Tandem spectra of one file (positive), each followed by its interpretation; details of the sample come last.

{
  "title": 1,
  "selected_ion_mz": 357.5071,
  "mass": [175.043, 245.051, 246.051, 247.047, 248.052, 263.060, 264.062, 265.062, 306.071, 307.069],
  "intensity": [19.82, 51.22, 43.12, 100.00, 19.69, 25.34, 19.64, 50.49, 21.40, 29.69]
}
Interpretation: No confident formula. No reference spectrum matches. tR 0.2 min.

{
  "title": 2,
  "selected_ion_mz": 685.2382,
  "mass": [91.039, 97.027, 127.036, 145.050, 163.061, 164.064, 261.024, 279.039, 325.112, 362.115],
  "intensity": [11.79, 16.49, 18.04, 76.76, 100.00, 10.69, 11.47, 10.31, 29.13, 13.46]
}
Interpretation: The ion is C24H45O22+. tR 0.9 min.

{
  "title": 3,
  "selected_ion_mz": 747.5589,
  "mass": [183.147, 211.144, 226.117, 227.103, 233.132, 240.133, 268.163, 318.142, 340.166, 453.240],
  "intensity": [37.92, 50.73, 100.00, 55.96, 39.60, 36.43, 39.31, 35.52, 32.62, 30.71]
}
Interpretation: No confident formula. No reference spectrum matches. tR 4.7 min.

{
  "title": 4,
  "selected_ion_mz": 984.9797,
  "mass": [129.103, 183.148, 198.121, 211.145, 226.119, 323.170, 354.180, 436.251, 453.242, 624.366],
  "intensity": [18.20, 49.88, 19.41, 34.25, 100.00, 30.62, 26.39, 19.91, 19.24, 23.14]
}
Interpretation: Fragments with one fitting formula: 129.103 C6H13N2O+. No confident formula. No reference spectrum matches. tR 5.0 min.

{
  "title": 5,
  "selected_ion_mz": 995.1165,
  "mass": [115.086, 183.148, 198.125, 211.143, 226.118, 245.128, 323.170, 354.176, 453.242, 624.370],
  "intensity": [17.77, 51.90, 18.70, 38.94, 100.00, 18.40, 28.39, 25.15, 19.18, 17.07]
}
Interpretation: Fragments with one fitting formula: 115.086 C5H11N2O+. No confident formula. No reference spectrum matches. tR 5.0 min.

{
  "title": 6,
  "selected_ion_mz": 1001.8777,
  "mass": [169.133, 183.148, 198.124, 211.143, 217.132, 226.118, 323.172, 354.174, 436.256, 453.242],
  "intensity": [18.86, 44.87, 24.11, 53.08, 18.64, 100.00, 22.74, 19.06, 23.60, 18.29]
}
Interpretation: No confident formula. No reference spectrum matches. tR 5.1 min.

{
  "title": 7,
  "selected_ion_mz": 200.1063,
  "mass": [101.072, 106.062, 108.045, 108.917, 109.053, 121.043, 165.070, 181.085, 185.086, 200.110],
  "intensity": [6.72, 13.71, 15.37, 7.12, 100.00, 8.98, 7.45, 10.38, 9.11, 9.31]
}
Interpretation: Ion C13H14NO+, likely [M+H]+ of C13H13NO; structure open. This scan alone may not settle the call. Confidence 0.93. tR 5.1 min.
Peaks:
108.045: C6H6NO+ (C7H8 lost)
109.053: C6H7NO+•
165.070: C13H9+ (H2O + NH3 lost)

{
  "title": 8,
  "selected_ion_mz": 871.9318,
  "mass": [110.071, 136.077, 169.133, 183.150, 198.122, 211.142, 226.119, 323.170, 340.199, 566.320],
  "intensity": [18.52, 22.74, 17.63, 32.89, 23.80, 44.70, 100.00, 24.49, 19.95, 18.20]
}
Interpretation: Fragments with one fitting formula: 110.071 C5H8N3+. Possible markers: 110.071 (histidine immonium). No confident formula. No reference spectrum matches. tR 5.2 min.

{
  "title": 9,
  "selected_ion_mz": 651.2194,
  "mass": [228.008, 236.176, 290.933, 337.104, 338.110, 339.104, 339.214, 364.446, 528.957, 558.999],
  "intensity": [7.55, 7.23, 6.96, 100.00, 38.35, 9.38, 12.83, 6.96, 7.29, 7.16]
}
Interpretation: [2M+Na]+ of C18H18O5; best candidate, uncertain: Diethylene glycol dibenzoate, O=C(OCCOCCOC(=O)c1ccccc1)c1ccccc1. This ion alone may not settle the call. Confidence 0.61. tR 6.0 min.
Peaks:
337.104: C18H18NaO5+
339.104: C14H20NaO8+

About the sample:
Organism: Homo sapiens
Acquired on: maXis
Sample metadata: clinical group: healthy; material: breast milk; extract: methanol-water (4:1); method: positive ESI, C18 RP-UPLC, maXis Impact, 5 uL injection
MassIVE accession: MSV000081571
